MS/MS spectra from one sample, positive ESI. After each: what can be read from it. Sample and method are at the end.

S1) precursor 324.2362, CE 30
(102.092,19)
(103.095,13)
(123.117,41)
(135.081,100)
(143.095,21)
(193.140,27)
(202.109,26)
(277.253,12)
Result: Tentative formulas, best first: C19H34NOS+ (57% of fragment height). Top candidate: [M+H]+ of C19H33NOS. Under C19H34NOS+: assigned ions: 277.253 C19H33O+, 135.081 C9H11O+, 123.117 C9H15+, 102.092 C5H12NO+. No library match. The spectrum may be mixed. RT = 331 s

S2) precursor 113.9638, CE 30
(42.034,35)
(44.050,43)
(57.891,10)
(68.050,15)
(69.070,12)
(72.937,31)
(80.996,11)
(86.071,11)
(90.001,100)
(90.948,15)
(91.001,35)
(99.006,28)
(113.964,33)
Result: Formula: undetermined. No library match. RT = 331 s

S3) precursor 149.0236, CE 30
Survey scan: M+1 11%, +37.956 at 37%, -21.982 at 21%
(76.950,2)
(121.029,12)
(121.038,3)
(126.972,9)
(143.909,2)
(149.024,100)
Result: Ion formula C8H5O3+; adduct and structure open. RT = 332 s

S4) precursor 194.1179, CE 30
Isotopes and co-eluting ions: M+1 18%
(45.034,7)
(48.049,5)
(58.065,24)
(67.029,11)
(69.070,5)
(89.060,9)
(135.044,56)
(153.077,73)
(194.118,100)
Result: Likely formula C11H16NO2 ([M]+, ion C11H16NO2+). Estimated probability 0.76. RT = 332 s.
Possible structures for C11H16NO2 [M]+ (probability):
23% (3-carboxyphenyl)methyl-trimethylazanium, C[N+](C)(C)Cc1cccc(C(=O)O)c1
23% (4-carboxyphenyl)methyl-trimethylazanium, C[N+](C)(C)Cc1ccc(C(=O)O)cc1
54% none of these
Peak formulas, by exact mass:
45.034: C2H5O+ (loss of C9H11NO)
58.065: C3H8N+ (loss of C8H8O2)
69.070: C5H9+ (loss of C6H7NO2)
135.044: C8H7O2+ (loss of C3H9N)
194.118: C11H16NO2+ (precursor)

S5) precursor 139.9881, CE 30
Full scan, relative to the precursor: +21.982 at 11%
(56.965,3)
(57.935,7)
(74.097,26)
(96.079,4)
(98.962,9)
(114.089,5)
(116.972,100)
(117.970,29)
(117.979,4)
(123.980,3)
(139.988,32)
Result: Likely inorganic or metal-containing ion. Estimated probability 0.80. RT = 332 s

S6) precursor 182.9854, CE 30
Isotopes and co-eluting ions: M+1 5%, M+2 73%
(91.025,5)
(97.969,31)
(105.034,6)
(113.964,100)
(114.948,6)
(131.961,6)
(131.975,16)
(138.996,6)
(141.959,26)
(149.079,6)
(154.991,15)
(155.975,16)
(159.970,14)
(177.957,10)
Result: Likely inorganic or metal-containing ion. Estimated probability 0.80. RT = 333 s

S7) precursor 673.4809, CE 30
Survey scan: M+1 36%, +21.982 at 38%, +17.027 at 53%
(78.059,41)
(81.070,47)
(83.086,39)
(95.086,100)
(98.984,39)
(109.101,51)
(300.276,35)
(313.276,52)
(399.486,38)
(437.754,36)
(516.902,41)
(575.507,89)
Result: Likely formula C37H69O8P ([M+H]+, ion C37H70O8P+). Class: Glycerophospholipids. Estimated probability 0.83. RT = 333 s.
Peak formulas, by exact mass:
81.070: C6H9+
83.086: C6H11+
95.086: C7H11+
98.984: H4O4P+
109.101: C8H13+

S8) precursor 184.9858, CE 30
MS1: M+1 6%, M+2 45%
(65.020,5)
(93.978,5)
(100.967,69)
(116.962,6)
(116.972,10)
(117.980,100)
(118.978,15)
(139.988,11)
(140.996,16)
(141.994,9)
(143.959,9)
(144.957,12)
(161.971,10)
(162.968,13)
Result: Likely inorganic or metal-containing ion. Estimated probability 0.80. RT = 333 s

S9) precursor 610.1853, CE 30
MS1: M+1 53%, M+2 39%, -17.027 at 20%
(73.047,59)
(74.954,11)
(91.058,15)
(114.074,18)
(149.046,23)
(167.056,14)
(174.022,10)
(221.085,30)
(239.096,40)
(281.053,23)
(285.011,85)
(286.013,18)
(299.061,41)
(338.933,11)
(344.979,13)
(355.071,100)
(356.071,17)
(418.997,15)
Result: Fragments with one fitting formula: 167.056 C6H7N4O2+, 149.046 C6H5N4O+. Formula: undetermined. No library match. RT = 333 s

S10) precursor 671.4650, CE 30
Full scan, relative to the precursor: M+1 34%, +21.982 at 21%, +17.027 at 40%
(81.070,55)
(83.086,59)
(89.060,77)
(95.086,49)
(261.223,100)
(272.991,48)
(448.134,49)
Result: Tentatively the lipid PA 34:2;O (C37H69O9P, [M+H-H2O]+). Estimated probability 0.63. RT = 333 s.
Peak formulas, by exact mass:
81.070: C6H9+
83.086: C6H11+
95.086: C7H11+
261.223: C18H29O+

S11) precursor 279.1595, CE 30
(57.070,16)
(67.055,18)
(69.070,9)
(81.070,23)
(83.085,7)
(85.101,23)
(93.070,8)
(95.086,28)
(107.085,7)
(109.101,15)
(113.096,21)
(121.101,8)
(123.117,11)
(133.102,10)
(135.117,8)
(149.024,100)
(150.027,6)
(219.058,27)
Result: Likely formula C16H22O4 ([M+H]+, ion C16H23O4+). Estimated probability 0.85. The spectrum may be mixed. RT = 333 s.
Possible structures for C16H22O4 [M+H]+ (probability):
16% Dibutyl phthalate, CCCCOC(=O)c1ccccc1C(=O)OCCCC
84% none of these
Peak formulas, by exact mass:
57.070: C4H9+
67.055: C5H7+
69.070: C5H9+
81.070: C6H9+ (loss of C10H14O4)
83.085: C6H11+ (loss of C10H12O4)
85.101: C6H13+ (loss of C10H10O4)
93.070: C7H9+ (loss of C9H14O4)
95.086: C7H11+ (loss of C9H12O4)
107.085: C8H11+ (loss of C8H12O4)
109.101: C8H13+ (loss of C8H10O4)
113.096: C7H13O+ (loss of C9H10O3)
121.101: C9H13+ (loss of C7H10O4)
123.117: C9H15+ (loss of C7H8O4)
133.102: C10H13+ (loss of C6H10O4)
135.117: C10H15+ (loss of C6H8O4)
149.024: C8H5O3+ (loss of C8H18O)

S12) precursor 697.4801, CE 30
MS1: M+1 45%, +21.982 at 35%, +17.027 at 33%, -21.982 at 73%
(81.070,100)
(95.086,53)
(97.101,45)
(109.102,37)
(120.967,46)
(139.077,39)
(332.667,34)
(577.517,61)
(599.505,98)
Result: Best ion formula, uncertain: C37H71NaO8P+. Class: Glycerophospholipids. Estimated probability 0.50. RT = 333 s.
Peak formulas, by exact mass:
81.070: C6H9+
95.086: C7H11+
97.101: C7H13+
109.102: C8H13+
577.517: C35H70NaO4+ (loss of C2HO4P)

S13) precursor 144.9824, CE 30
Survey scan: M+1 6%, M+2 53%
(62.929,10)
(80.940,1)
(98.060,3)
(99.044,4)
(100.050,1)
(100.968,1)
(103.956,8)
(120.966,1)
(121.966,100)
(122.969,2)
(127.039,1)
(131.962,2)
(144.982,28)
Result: Likely inorganic or metal-containing ion. Estimated probability 0.80. RT = 334 s

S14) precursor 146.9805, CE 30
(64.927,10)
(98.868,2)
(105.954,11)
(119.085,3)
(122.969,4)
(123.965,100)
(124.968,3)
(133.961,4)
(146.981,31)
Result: Reads as magnesium adduct ion (MgC2H4N2O2Cl+). Estimated probability 0.69. RT = 334 s

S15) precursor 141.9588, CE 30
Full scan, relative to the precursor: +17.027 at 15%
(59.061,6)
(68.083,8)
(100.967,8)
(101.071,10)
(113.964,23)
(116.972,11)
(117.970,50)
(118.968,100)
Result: Likely inorganic or metal-containing ion. Estimated probability 0.80. RT = 334 s

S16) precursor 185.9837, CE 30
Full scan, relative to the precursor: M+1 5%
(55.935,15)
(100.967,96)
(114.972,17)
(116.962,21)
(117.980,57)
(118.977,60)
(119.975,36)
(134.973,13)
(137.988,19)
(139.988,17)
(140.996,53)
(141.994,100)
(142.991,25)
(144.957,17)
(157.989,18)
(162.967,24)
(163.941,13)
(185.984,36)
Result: Likely inorganic or metal-containing ion. Estimated probability 0.80. RT = 334 s

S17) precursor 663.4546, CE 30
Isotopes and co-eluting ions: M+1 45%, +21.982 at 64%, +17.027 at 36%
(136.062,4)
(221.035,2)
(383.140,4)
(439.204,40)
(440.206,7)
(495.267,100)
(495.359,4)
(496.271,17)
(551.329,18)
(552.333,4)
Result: Likely Tris(2,4-di-tert-butylphenyl)phosphate, CC(C)(C)c1ccc(OP(=O)(Oc2ccc(C(C)(C)C)cc2C(C)(C)C)Oc2ccc(C(C)(C)C)cc2C(C)(C)C)c(C(C)(C)C)c1 (C42H63O4P, [M+H]+). Class: Organic phosphoric acids and derivatives. Estimated probability 0.82. RT = 334 s.
Possible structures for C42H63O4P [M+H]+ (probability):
82% Tris(2,4-di-tert-butylphenyl)phosphate, CC(C)(C)c1ccc(OP(=O)(Oc2ccc(C(C)(C)C)cc2C(C)(C)C)Oc2ccc(C(C)(C)C)cc2C(C)(C)C)c(C(C)(C)C)c1
18% none of these
Peak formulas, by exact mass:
439.204: C26H32O4P+
495.267: C30H40O4P+ (loss of C12H24)
495.359: C29H52O4P+ (loss of C13H12)
551.329: C34H48O4P+ (loss of C8H16)

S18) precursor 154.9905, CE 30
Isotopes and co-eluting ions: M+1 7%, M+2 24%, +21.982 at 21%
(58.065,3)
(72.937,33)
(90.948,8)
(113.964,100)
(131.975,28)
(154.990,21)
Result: Likely inorganic or metal-containing ion. Estimated probability 0.80. RT = 335 s

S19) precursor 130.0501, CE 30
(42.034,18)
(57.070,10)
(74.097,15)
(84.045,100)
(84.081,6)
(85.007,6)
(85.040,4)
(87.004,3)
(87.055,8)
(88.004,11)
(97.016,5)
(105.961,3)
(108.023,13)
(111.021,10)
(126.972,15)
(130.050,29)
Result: Likely Pyroglutamic acid, O=C1CCC(C(=O)O)N1 (C5H7NO3, [M+H]+). Class: Carboxylic acids and derivatives. Estimated probability 0.73. The spectrum may be mixed. RT = 335 s.
Possible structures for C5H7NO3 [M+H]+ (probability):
73% Pyroglutamic acid, O=C1CCC(C(=O)O)N1
27% none of these
Peak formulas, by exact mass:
42.034: C2H4N+ (loss of C3H4O3)
84.045: C4H6NO+ (loss of CH2O2)
130.050: C5H8NO3+ (precursor)

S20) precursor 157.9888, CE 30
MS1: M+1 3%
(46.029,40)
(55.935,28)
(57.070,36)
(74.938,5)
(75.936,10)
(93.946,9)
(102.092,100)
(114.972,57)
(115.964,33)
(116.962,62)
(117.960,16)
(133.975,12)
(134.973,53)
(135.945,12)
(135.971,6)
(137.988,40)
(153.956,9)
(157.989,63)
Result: Likely inorganic or metal-containing ion. Estimated probability 0.80. RT = 335 s

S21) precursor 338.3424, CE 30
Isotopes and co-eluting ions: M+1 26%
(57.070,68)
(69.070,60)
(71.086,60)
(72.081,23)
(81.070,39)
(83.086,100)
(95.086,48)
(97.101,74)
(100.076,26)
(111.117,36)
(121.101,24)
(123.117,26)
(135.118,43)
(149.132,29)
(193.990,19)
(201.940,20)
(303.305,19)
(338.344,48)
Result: Tentatively the lipid FA 22:1 amide (C22H43NO, [M+H]+). Estimated probability 0.55. RT = 336 s.
Peak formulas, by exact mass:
57.070: C4H9+
69.070: C5H9+
71.086: C5H11+
72.081: C4H10N+
81.070: C6H9+
83.086: C6H11+
95.086: C7H11+
97.101: C7H13+
100.076: C5H10NO+
111.117: C8H15+
121.101: C9H13+
123.117: C9H15+
135.118: C10H15+
149.132: C11H17+ (loss of C11H27NO)
303.305: C22H39+ (loss of H2O + NH3)
338.344: C22H44NO+ (precursor)

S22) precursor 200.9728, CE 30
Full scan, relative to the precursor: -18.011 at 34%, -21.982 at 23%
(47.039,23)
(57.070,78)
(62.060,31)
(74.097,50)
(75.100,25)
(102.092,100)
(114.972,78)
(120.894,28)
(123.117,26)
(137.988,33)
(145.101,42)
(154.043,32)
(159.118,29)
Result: Losses from the precursor: C3H2O3 to 114.972. Formula: undetermined. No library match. RT = 336 s

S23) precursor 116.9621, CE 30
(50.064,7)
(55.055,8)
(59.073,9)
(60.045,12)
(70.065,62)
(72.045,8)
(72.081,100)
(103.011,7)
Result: Formula: undetermined. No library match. RT = 336 s

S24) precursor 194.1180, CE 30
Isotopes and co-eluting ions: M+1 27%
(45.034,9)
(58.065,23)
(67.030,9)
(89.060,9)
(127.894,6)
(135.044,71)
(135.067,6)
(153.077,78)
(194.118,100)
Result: Likely formula C11H16NO2 ([M]+, ion C11H16NO2+). Estimated probability 0.76. RT = 336 s.
Possible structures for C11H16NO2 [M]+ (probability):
23% (3-carboxyphenyl)methyl-trimethylazanium, C[N+](C)(C)Cc1cccc(C(=O)O)c1
23% (4-carboxyphenyl)methyl-trimethylazanium, C[N+](C)(C)Cc1ccc(C(=O)O)cc1
54% none of these
Peak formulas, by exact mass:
45.034: C2H5O+ (loss of C9H11NO)
58.065: C3H8N+ (loss of C8H8O2)
135.044: C8H7O2+ (loss of C3H9N)
194.118: C11H16NO2+ (precursor)

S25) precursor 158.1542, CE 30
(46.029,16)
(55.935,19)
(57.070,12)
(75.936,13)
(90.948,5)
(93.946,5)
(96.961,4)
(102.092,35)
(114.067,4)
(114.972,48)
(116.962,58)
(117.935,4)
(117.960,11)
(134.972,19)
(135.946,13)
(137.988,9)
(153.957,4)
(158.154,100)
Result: Best ion formula, uncertain: C9H20NO+. The spectrum may be mixed. RT = 337 s

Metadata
Mass spectrometer: Thermo Orbitrap Exploris 120
Study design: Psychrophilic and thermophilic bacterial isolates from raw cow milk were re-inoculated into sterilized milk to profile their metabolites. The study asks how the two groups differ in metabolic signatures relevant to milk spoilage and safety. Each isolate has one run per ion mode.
Material: sterilized milk culture
Method: positive ion mode
Strain: isolate D73
Group: psychrophile
Treatment: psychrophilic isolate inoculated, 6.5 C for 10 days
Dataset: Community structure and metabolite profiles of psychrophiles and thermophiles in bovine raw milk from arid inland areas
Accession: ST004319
